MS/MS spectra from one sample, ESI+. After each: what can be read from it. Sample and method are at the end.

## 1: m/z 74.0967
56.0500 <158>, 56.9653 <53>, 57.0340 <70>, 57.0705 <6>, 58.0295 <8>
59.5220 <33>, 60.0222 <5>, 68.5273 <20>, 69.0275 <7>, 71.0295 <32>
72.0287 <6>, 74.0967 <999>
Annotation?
Ion formula probably C4H12N+. RT = 0.3 min

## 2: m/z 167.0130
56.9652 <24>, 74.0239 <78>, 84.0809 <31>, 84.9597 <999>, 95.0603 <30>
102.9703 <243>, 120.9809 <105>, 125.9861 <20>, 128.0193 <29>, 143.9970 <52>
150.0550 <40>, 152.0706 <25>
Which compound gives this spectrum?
Reads as inorganic or metal-containing ion. RT = 0.3 min

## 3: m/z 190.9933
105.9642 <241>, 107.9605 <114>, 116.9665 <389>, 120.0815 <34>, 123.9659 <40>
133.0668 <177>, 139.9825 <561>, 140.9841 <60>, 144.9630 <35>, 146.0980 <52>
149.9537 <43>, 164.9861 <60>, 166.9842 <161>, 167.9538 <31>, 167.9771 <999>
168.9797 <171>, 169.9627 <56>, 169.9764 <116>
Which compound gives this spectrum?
Reads as inorganic or metal-containing ion. RT = 0.2 min

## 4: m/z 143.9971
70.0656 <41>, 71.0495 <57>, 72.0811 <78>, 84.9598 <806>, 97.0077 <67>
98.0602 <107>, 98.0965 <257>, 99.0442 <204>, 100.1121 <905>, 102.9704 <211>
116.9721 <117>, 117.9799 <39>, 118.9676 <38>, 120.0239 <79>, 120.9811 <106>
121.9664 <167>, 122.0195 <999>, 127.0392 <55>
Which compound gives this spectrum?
Reads as inorganic or metal-containing ion. A better scan would help confirm this. RT = 0.2 min

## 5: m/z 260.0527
72.0811 <145> (C4H10N+ loss of C4H5KO6), 84.0445 <76> (C4H6NO+ loss of C4H9KO5), 84.0809 <300> (C5H10N+ loss of C3H5KO6), 86.0965 <999> (C5H12N+ loss of C3H3KO6), 129.1024 <248>
130.0501 <182> (C5H8NO3+ loss of C3H7KO3), 130.0865 <173> (C6H12NO2+ loss of C2H3KO4), 143.1180 <75>, 144.1021 <67>, 147.0766 <258>
147.1130 <219>, 148.0607 <146> (C5H10NO4+ loss of C3H5KO2), 189.0548 <122>, 191.0769 <95>, 207.0653 <83>
232.0604 <332>, 250.0709 <102>, 260.0525 <509> (precursor)
Best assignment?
Ion C8H15KNO6+, likely [M+K]+ of C8H15NO6; structure open. Another ion of the same compound would help confirm this. RT = 0.3 min

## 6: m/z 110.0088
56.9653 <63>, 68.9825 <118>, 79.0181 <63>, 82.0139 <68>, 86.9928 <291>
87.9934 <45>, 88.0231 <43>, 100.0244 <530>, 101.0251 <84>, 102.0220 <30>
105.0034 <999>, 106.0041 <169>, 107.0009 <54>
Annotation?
Probably not a sample metabolite as such: magnesium adduct ion, MgC3H4NO2+. RT = 0.3 min

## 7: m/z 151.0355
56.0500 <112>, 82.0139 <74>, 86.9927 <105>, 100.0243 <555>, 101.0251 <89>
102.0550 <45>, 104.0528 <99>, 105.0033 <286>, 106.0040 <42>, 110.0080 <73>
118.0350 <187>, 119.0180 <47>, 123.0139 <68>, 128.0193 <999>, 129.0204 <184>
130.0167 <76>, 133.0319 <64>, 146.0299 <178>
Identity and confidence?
Probably not a sample metabolite as such: magnesium adduct ion, MgC5H7N2O2+. RT = 0.3 min

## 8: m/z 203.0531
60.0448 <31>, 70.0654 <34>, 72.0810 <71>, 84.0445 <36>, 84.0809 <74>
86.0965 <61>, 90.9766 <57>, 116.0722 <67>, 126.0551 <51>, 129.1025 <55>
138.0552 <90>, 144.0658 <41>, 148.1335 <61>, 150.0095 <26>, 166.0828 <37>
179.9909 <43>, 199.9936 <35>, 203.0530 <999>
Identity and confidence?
Fragments with one fitting formula: 84.0445 C4H6NO+, 60.0448 C2H6NO+. Commonly read as 84.0445 (glutamate or glutamine fragment), though other structures fit. RT = 0.3 min

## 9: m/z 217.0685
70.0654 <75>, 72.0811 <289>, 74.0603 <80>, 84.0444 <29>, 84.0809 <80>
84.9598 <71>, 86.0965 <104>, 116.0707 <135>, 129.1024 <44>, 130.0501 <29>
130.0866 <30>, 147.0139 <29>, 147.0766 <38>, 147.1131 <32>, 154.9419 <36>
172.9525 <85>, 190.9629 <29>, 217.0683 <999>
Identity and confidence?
Fragments with one fitting formula: 147.0766 C5H11N2O3+, 84.0444 C4H6NO+, 74.0603 C3H8NO+, 70.0654 C4H8N+. Commonly read as 70.0654 (proline immonium), though other structures fit. RT = 0.3 min

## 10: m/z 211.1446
52.0113 <46>, 56.9624 <51>, 58.0599 <45>, 70.0660 <282> (C4H8N+ loss of C7H11NO2), 84.9601 <88>
86.0967 <604> (C5H12N+ loss of C6H7NO2), 88.0767 <393> (C4H10NO+ loss of C7H9NO), 98.0610 <97> (C5H8NO+ loss of C6H11NO), 183.1508 <99>, 188.9272 <76>
189.1047 <61>, 193.9319 <99>, 195.0774 <70>, 211.1450 <999> (precursor)
Best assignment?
[M+H]+ of C11H18N2O2; a weak lead is Cyclo(proline-leucine), CC(C)CC1NC(=O)C2CCCN2C1=O or something close to it. Class: Carboxylic acids and derivatives. RT = 0.2 min.
Ranked candidates for C11H18N2O2 [M+H]+: Cyclo(proline-leucine), CC(C)CC1NC(=O)C2CCCN2C1=O: 32%; CC(C)CC1C(=O)NC2CCCN2C1=O: 4%; none of these: 64%

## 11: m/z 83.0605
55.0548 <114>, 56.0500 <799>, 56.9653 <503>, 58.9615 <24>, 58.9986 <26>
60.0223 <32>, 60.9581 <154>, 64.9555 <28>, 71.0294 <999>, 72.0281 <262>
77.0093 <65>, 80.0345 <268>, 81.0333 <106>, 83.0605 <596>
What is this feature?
The ion is C4H7N2+. A better scan would help confirm this. Much of the strong signal is not assigned to this ion. RT = 0.2 min

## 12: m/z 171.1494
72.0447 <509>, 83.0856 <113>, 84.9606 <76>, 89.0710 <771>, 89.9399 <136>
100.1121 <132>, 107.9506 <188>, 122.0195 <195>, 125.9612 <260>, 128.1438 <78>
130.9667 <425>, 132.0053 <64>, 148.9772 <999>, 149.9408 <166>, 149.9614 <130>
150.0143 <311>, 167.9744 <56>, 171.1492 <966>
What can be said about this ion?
Ion formula probably C9H19N2O+. Much of the strong signal is not assigned to this ion. RT = 0.2 min

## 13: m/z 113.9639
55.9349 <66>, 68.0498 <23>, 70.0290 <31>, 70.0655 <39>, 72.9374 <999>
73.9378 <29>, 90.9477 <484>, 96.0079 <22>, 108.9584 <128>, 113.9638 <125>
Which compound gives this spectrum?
Probably not a sample metabolite as such: iron adduct ion, FeC2H4NO+. RT = 0.2 min

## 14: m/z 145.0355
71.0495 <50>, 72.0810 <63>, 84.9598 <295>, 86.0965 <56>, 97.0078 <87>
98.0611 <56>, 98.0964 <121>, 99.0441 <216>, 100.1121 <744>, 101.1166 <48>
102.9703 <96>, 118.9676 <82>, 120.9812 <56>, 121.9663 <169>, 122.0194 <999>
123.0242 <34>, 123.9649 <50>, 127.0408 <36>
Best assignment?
Fragments with one fitting formula: 71.0495 C4H7O+. RT = 0.2 min

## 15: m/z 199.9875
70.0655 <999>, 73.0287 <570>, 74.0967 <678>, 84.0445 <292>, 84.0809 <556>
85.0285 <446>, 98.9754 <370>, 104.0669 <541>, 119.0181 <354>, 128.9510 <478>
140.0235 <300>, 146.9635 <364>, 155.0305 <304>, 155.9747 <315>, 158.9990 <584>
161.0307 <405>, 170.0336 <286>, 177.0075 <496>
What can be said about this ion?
Reads as inorganic or metal-containing ion. A better scan would help confirm this. RT = 0.3 min

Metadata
Species: Mus musculus
Instrument: Q-Exactive
Preparation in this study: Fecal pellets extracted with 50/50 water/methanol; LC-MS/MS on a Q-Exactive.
This injection: medium: high-fat diet; cage: 1; extract: 50/50 water/methanol; latitude and longitude as deposited: 32.84 N, 117.26 W; genotype: LDLR knockout; dose: 8 weeks; treatment: intermittent hypoxia (IHH); time: collection 4; setting: In chamber; material: feces
Data set: Mouse Fecal Metabolites
Keywords: Mouse, Fecal, Feces
